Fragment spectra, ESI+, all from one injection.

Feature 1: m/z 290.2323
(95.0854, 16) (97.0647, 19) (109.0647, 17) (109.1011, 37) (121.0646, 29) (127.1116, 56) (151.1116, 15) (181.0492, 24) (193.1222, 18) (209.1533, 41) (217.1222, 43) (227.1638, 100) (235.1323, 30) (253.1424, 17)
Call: C15H32NO4+; most likely C15H28O4 as [M+NH4]+. No structure assigned. (p = 0.77). RT = 3.2 min.
Peaks: 95.0854: C7H11+; 97.0647: C6H9O+; 109.0647: C7H9O+; 109.1011: C8H13+; 121.0646: C8H9O+; 127.1116: C8H15O+; 151.1116: C10H15O+; 209.1533: C13H21O2+ loss of C2H11NO2; 227.1638: C13H23O3+ loss of C2H9NO

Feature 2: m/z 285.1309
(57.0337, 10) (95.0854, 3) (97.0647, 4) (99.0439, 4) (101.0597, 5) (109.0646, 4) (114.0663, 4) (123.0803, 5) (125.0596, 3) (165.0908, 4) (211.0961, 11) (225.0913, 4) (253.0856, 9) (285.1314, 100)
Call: Tentatively the lipid MG 9:1;O2 (C12H22O6, [M+Na]+). This ion alone may not settle the call. (p = 0.66). RT = 3.3 min.
Peaks: 57.0337: C3H5O+; 95.0854: C7H11+; 97.0647: C6H9O+; 99.0439: C5H7O2+; 101.0597: C5H9O2+; 109.0646: C7H9O+; 123.0803: C8H11O+; 125.0596: C7H9O2+; 165.0908: C10H13O2+; 211.0961: C11H15O4+ loss of CH7NaO2; 285.1314: C12H22NaO6+ precursor

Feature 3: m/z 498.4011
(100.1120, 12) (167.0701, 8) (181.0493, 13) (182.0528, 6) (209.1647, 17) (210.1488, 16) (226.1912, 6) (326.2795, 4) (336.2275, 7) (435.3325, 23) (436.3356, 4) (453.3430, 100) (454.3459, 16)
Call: Best ion formula, uncertain: C25H56NO8+. The call may need more than this one scan. (p = 0.62). RT = 3.3 min.
Peaks: 167.0701: C9H11O3+; 210.1488: C12H20NO2+; 435.3325: C23H47O7+ loss of C2H9NO; 453.3430: C23H49O8+ loss of C2H7N
Ranked candidates for C25H52O8 [M+NH4]+: CCCCCCCCCCCOCCOCCOCCOCCOCCOCCOCCO (0.35); none of these (0.65)

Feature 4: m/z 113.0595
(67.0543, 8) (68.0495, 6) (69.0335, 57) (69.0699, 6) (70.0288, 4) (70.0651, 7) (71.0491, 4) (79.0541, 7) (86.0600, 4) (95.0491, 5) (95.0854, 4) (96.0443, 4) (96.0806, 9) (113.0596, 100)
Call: Precursor loses CO2 to 69.0699, CH2O2 to 67.0543. Fragments with one fitting formula: 95.0491 C6H7O+, 79.0541 C6H7+, 71.0491 C4H7O+, 70.0288 C3H4NO+, 69.0699 C5H9+, 69.0335 C4H5O+, 68.0495 C4H6N+, 67.0543 C5H7+. RT = 3.3 min

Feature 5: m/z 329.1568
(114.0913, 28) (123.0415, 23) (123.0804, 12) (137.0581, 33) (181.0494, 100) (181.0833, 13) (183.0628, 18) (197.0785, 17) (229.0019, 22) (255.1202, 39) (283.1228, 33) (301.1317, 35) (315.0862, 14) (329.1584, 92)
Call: Fragments with one fitting formula: 123.0804 C8H11O+, 114.0913 C6H12NO+. RT = 3.3 min

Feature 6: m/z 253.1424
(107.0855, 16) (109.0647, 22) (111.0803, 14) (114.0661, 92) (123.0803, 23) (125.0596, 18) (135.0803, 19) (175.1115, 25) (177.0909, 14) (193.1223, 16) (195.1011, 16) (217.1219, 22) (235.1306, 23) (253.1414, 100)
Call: Precursor loses 2 H2O to 217.1219, C2H4O2 to 193.1223, C6H10O4 to 107.0855. Fragments with one fitting formula: 135.0803 C9H11O+, 125.0596 C7H9O2+, 123.0803 C8H11O+, 114.0661 C4H8N3O+, 111.0803 C7H11O+, 109.0647 C7H9O+, 107.0855 C8H11+. RT = 3.3 min

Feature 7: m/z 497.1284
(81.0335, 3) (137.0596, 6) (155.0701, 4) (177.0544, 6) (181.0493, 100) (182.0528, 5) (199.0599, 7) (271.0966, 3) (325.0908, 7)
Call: C22H25O13+; most likely C22H24O13 as [M+H]+. No structure assigned. Class: Tannins. (p = 1.00). RT = 3.3 min.
Peaks: 137.0596: C8H9O2+; 155.0701: C8H11O3+; 177.0544: C10H9O3+; 181.0493: C9H9O4+; 199.0599: C9H11O5+; 325.0908: C15H17O8+
Ranked candidates for C22H24O13 [M+H]+: COc1cc(C(=O)OCC2OC(Oc3ccc(O)c(C(=O)O)c3)C(O)C(O)C2O)cc(OC)c1O (0.26); none of these (0.74)

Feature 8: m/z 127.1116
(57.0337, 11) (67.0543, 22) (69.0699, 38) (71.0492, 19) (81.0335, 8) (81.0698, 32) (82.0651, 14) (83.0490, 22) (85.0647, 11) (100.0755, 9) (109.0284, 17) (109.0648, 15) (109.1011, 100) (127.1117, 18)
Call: C8H15O+; most likely C8H14O as [M+H]+. No structure assigned. (p = 0.85). RT = 3.3 min.
Peaks: 57.0337: C3H5O+ loss of C5H10; 67.0543: C5H7+ loss of C3H8O; 69.0699: C5H9+ loss of C3H6O; 71.0492: C4H7O+ loss of C4H8; 81.0698: C6H9+ loss of C2H6O; 83.0490: C5H7O+ loss of C3H8; 85.0647: C5H9O+ loss of C3H6; 109.1011: C8H13+ loss of H2O; 127.1117: C8H15O+ precursor

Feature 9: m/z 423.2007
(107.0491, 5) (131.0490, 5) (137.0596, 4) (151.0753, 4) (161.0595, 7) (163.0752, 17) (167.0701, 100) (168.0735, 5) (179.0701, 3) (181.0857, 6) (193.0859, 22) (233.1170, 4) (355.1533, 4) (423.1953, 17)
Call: Tentatively 5,5'-Dimethoxysecoisolariciresinol, COc1cc(CC(CO)C(CO)Cc2cc(OC)c(O)c(OC)c2)cc(OC)c1O (C22H30O8, [M+H]+). (p = 0.56). RT = 3.4 min.
Peaks: 107.0491: C7H7O+; 131.0490: C9H7O+; 151.0753: C9H11O2+; 161.0595: C10H9O2+; 163.0752: C10H11O2+; 167.0701: C9H11O3+; 181.0857: C10H13O3+; 193.0859: C11H13O3+; 355.1533: C21H23O5+ loss of CH8O3
Ranked candidates for C22H30O8 [M+H]+: 5,5'-Dimethoxysecoisolariciresinol, COc1cc(CC(CO)C(CO)Cc2cc(OC)c(O)c(OC)c2)cc(OC)c1O (0.56); COc1cc(CC(O)C(O)CC(O)CCc2cc(OC)c(O)c(OC)c2)ccc1O (0.04); none of these (0.40)

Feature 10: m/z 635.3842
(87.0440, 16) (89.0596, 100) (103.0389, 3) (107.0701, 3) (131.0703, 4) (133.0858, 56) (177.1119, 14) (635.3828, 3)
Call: Likely HO-PEG14-OH, OCCOCCOCCOCCOCCOCCOCCOCCOCCOCCOCCOCCOCCOCCO (C28H58O15, [M+H]+). Class: Organooxygen compounds. (p = 0.83). RT = 3.4 min.
Peaks: 87.0440: C4H7O2+; 89.0596: C4H9O2+; 131.0703: C6H11O3+; 133.0858: C6H13O3+; 177.1119: C8H17O4+; 635.3828: C28H59O15+ precursor
Ranked candidates for C28H58O15 [M+H]+: HO-PEG14-OH, OCCOCCOCCOCCOCCOCCOCCOCCOCCOCCOCCOCCOCCOCCO (0.83); none of these (0.17)

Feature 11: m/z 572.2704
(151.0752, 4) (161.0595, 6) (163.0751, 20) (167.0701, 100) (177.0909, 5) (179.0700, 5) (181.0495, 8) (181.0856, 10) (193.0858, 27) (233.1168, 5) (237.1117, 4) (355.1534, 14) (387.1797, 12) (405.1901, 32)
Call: Tentatively Ssioriside, COc1cc(CC(CO)C(COC2OCC(O)C(O)C2O)Cc2cc(OC)c(O)c(OC)c2)cc(OC)c1O or a related isomer (C27H38O12, [M+NH4]+). Class: Lignan glycosides. (p = 0.69). RT = 3.4 min.
Peaks: 151.0752: C9H11O2+; 161.0595: C10H9O2+; 163.0751: C10H11O2+; 167.0701: C9H11O3+; 177.0909: C11H13O2+; 179.0700: C10H11O3+; 181.0495: C9H9O4+; 181.0856: C10H13O3+; 193.0858: C11H13O3+; 233.1168: C14H17O3+; 237.1117: C13H17O4+; 405.1901: C22H29O7+
Ranked candidates for C27H38O12 [M+NH4]+: Ssioriside, COc1cc(CC(CO)C(COC2OCC(O)C(O)C2O)Cc2cc(OC)c(O)c(OC)c2)cc(OC)c1O (0.69); none of these (0.31)

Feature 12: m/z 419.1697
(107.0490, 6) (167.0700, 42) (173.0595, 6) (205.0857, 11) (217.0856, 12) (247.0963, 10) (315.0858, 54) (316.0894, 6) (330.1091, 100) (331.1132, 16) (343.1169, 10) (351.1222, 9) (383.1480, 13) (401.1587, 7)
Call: Likely syringaresinol, COc1cc(C2OCC3C(c4cc(OC)c(O)c(OC)c4)OCC23)cc(OC)c1O or a close isomer (C22H26O8, [M+H]+). (p = 0.80). RT = 3.4 min.
Peaks: 107.0490: C7H7O+; 167.0700: C9H11O3+; 173.0595: C11H9O2+; 205.0857: C12H13O3+; 217.0856: C13H13O3+; 247.0963: C14H15O4+; 315.0858: C17H15O6+; 330.1091: C18H18O6+•; 343.1169: C19H19O6+ loss of C3H8O2; 351.1222: C21H19O5+ loss of CH8O3; 383.1480: C22H23O6+ loss of 2 H2O; 401.1587: C22H25O7+ loss of H2O
Ranked candidates for C22H26O8 [M+H]+: syringaresinol, COc1cc(C2OCC3C(c4cc(OC)c(O)c(OC)c4)OCC23)cc(OC)c1O (0.43); none of these (0.57)

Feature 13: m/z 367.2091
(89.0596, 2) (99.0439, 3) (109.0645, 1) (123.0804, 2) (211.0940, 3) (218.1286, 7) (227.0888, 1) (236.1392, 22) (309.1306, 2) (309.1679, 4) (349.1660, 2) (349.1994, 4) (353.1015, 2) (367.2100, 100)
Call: The ion is C18H32NaO6+. RT = 3.4 min

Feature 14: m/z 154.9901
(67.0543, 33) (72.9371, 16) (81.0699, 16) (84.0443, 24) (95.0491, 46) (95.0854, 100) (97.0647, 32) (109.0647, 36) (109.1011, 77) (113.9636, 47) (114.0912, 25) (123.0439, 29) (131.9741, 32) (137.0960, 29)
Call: Reads as iron adduct ion (FeC4H7N2O+). This scan alone may not settle the call. (p = 0.93). RT = 3.4 min

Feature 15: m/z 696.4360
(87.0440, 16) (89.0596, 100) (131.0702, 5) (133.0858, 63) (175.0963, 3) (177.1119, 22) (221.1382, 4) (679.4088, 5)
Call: Likely HO-PEG15-OH, OCCOCCOCCOCCOCCOCCOCCOCCOCCOCCOCCOCCOCCOCCOCCO (C30H62O16, [M+NH4]+). (p = 0.89). RT = 3.5 min.
Peaks: 87.0440: C4H7O2+; 89.0596: C4H9O2+; 131.0702: C6H11O3+; 133.0858: C6H13O3+; 177.1119: C8H17O4+; 679.4088: C30H63O16+ loss of NH3
Ranked candidates for C30H62O16 [M+NH4]+: HO-PEG15-OH, OCCOCCOCCOCCOCCOCCOCCOCCOCCOCCOCCOCCOCCOCCOCCO (0.89); none of these (0.11)

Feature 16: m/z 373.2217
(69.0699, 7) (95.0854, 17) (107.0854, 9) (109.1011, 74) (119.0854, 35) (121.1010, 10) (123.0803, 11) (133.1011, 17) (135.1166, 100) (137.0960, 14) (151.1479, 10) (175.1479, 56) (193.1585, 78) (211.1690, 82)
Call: C19H33O7+; most likely C19H32O7 as [M+H]+. No structure assigned. Class: Fatty Acyls. (p = 0.98). RT = 3.5 min.
Peaks: 69.0699: C5H9+; 95.0854: C7H11+; 107.0854: C8H11+; 109.1011: C8H13+; 119.0854: C9H11+; 121.1010: C9H13+; 123.0803: C8H11O+; 133.1011: C10H13+; 135.1166: C10H15+; 137.0960: C9H13O+; 151.1479: C11H19+; 175.1479: C13H19+; 193.1585: C13H21O+; 211.1690: C13H23O2+
Ranked candidates for C19H32O7 [M+H]+: CC1=CC(=O)CC(C)(C)C1CCC(C)OC1OC(CO)C(O)C(O)C1O (0.12); none of these (0.88)

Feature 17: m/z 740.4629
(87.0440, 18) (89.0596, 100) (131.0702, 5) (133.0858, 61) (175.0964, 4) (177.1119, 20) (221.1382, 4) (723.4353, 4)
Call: Likely HO-PEG16-OH, OCCOCCOCCOCCOCCOCCOCCOCCOCCOCCOCCOCCOCCOCCOCCOCCO (C32H66O17, [M+NH4]+). (p = 0.84). RT = 3.5 min.
Peaks: 87.0440: C4H7O2+; 89.0596: C4H9O2+; 131.0702: C6H11O3+; 133.0858: C6H13O3+; 177.1119: C8H17O4+
Ranked candidates for C32H66O17 [M+NH4]+: HO-PEG16-OH, OCCOCCOCCOCCOCCOCCOCCOCCOCCOCCOCCOCCOCCOCCOCCOCCO (0.84); none of these (0.16)

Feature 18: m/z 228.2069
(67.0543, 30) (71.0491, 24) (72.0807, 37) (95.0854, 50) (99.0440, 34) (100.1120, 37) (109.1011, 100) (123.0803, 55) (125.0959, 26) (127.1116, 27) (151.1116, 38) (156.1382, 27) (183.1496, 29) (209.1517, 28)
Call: Best ion formula, uncertain: C12H26N3O+. The call may need more than this one scan. (p = 0.71). RT = 3.5 min.
Peaks: 67.0543: C5H7+; 71.0491: C4H7O+; 72.0807: C4H10N+; 95.0854: C7H11+; 100.1120: C6H14N+; 109.1011: C8H13+; 123.0803: C8H11O+; 125.0959: C8H13O+; 127.1116: C8H15O+; 156.1382: C9H18NO+ loss of C3H8N2; 183.1496: C10H19N2O+ loss of C2H7N

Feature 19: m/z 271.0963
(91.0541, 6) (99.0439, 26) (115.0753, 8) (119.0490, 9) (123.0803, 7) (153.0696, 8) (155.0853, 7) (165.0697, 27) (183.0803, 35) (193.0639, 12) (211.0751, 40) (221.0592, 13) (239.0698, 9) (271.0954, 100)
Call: Tentatively COc1cc(C=Cc2ccc(O)c(C=O)c2)ccc1O or a related isomer (C16H14O4, [M+H]+). (p = 0.50). RT = 3.5 min.
Peaks: 91.0541: C7H7+; 99.0439: C5H7O2+; 119.0490: C8H7O+; 123.0803: C8H11O+; 153.0696: C12H9+; 155.0853: C12H11+; 165.0697: C13H9+; 183.0803: C13H11O+ loss of C3H4O3; 193.0639: C14H9O+ loss of C2H6O3; 211.0751: C14H11O2+ loss of C2H4O2; 221.0592: C15H9O2+ loss of CH6O2; 239.0698: C15H11O3+ loss of CH4O; 271.0954: C16H15O4+ precursor
Ranked candidates for C16H14O4 [M+H]+: COc1cc(C=Cc2ccc(O)c(C=O)c2)ccc1O (0.12); COc1cc(C=Cc2ccc(O)cc2)cc(C=O)c1O (in silico) (0.05); none of these (0.83)

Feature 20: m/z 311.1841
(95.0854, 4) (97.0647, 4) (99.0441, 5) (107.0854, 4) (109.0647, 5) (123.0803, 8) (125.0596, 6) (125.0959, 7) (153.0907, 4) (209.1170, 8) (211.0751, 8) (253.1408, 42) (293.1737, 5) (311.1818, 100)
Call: Precursor loses H2O to 293.1737. Fragments with one fitting formula: 125.0959 C8H13O+, 125.0596 C7H9O2+, 123.0803 C8H11O+, 109.0647 C7H9O+, 107.0854 C8H11+, 99.0441 C5H7O2+, 97.0647 C6H9O+, 95.0854 C7H11+. RT = 3.5 min

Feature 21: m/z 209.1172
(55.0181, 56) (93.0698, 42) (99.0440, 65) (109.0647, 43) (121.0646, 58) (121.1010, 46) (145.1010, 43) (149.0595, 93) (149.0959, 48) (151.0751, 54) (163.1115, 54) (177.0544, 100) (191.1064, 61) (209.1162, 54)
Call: The ion is C12H17O3+. (p = 0.99). RT = 3.6 min.
Peaks: 55.0181: C3H3O+; 93.0698: C7H9+; 99.0440: C5H7O2+; 109.0647: C7H9O+; 121.0646: C8H9O+ loss of C4H8O2; 121.1010: C9H13+ loss of C3H4O3; 145.1010: C11H13+ loss of CH2O2 + H2O; 149.0595: C9H9O2+ loss of C3H8O; 149.0959: C10H13O+ loss of C2H4O2; 151.0751: C9H11O2+ loss of C3H6O; 163.1115: C11H15O+ loss of CH2O2; 191.1064: C12H15O2+ loss of H2O; 209.1162: C12H17O3+ precursor

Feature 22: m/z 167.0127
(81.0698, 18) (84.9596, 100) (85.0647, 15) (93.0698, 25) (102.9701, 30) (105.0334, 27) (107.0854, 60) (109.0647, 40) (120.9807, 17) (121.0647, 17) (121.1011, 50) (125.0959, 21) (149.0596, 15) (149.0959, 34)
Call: Likely inorganic or metal-containing ion. This scan alone may not settle the call. (p = 0.78). RT = 3.6 min

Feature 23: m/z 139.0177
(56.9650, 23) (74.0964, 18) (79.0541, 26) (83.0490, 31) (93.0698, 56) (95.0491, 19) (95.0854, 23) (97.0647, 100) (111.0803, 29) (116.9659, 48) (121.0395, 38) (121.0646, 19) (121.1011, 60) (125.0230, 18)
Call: Unassigned. RT = 3.6 min

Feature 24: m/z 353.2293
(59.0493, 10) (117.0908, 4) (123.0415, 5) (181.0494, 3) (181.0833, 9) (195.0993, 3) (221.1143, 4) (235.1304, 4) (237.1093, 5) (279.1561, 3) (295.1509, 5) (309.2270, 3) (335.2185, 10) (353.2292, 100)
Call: The ion is C18H34NaO5+. This scan alone may not settle the call. (p = 0.93). RT = 3.7 min.
Peaks: 59.0493: C3H7O+; 117.0908: C6H13O2+; 123.0415: C5H8NaO2+; 181.0833: C8H14NaO3+; 195.0993: C9H16NaO3+; 221.1143: C11H18NaO3+; 235.1304: C12H20NaO3+; 237.1093: C11H18NaO4+; 279.1561: C14H24NaO4+ loss of C4H10O; 295.1509: C14H24NaO5+ loss of C4H10; 335.2185: C18H32NaO4+ loss of H2O; 353.2292: C18H34NaO5+ precursor

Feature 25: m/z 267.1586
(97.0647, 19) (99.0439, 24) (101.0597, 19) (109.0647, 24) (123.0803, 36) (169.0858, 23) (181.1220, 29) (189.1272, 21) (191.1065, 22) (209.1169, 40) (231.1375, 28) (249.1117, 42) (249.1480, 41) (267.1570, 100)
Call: Precursor loses H2O to 249.1480, 2 H2O to 231.1375. Fragments with one fitting formula: 169.0858 C9H13O3+, 123.0803 C8H11O+, 109.0647 C7H9O+, 101.0597 C5H9O2+, 99.0439 C5H7O2+, 97.0647 C6H9O+. RT = 3.7 min

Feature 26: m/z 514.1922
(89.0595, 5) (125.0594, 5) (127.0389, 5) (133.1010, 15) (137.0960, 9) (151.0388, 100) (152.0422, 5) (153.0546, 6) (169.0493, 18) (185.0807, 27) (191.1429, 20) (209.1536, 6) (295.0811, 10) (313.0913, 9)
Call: Tentatively COc1cc(C(=O)OCC2OC(Oc3cc(OC)c(OC)c(OC)c3)C(O)C(O)C2O)ccc1O or a related isomer (C23H28O12, [M+NH4]+). (p = 0.51). RT = 3.7 min.
Peaks: 89.0595: C4H9O2+; 125.0594: C7H9O2+; 127.0389: C6H7O3+; 133.1010: C10H13+; 137.0960: C9H13O+; 151.0388: C8H7O3+; 153.0546: C8H9O3+; 169.0493: C8H9O4+; 185.0807: C9H13O4+; 191.1429: C13H19O+; 209.1536: C13H21O2+; 295.0811: C14H15O7+; 313.0913: C14H17O8+
Ranked candidates for C23H28O12 [M+NH4]+: COc1cc(C(=O)OCC2OC(Oc3cc(OC)c(OC)c(OC)c3)C(O)C(O)C2O)ccc1O (0.11); none of these (0.89)

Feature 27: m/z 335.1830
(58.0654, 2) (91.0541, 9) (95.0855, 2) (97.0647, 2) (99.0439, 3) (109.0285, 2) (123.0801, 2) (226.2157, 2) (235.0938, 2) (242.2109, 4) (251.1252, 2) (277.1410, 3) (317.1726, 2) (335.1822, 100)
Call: C17H28NaO5+; most likely C17H28O5 as [M+Na]+. No structure assigned. (p = 0.78). RT = 3.8 min.
Peaks: 91.0541: C7H7+; 95.0855: C7H11+; 97.0647: C6H9O+; 99.0439: C5H7O2+; 109.0285: C6H5O2+; 123.0801: C8H11O+; 235.0938: C11H16NaO4+; 251.1252: C12H20NaO4+ loss of C5H8O; 277.1410: C14H22NaO4+ loss of C3H6O; 317.1726: C17H26NaO4+ loss of H2O; 335.1822: C17H28NaO5+ precursor

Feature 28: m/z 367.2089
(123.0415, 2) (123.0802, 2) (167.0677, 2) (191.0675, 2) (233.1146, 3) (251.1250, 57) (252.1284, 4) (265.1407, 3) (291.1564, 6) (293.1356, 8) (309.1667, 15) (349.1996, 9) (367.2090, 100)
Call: C18H32NaO6+; most likely C18H32O6 as [M+Na]+. No structure assigned. (p = 0.86). RT = 3.8 min.
Peaks: 167.0677: C7H12NaO3+; 233.1146: C12H18NaO3+; 251.1250: C12H20NaO4+; 265.1407: C13H22NaO4+; 291.1564: C15H24NaO4+ loss of C3H8O2; 293.1356: C14H22NaO5+ loss of C4H10O; 309.1667: C15H26NaO5+ loss of C3H6O; 367.2090: C18H32NaO6+ precursor

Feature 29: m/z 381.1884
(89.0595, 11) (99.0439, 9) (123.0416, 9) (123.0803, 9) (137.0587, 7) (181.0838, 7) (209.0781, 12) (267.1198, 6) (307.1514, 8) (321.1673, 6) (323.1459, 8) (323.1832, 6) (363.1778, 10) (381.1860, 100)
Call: Best ion formula, uncertain: C18H30NaO7+. (p = 0.61). RT = 3.8 min.
Peaks: 89.0595: C4H9O2+; 99.0439: C5H7O2+; 123.0416: C5H8NaO2+; 123.0803: C8H11O+; 137.0587: C8H9O2+; 181.0838: C8H14NaO3+; 209.0781: C9H14NaO4+; 267.1198: C12H20NaO5+; 307.1514: C15H24NaO5+ loss of C3H6O2; 321.1673: C16H26NaO5+ loss of C2H4O2; 323.1459: C15H24NaO6+ loss of C3H6O; 323.1832: C16H28NaO5+ loss of C2H2O2; 363.1778: C18H28NaO6+ loss of H2O; 381.1860: C18H30NaO7+ precursor

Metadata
Source given for the study: built environment
MS platform: Q Exactive
Method: C18 positive ESI Q Exactive Plus
Surface location: floor_by_exit
Material: cloth surface swab
Setting: research building
Extract: 50% ethanol
Project: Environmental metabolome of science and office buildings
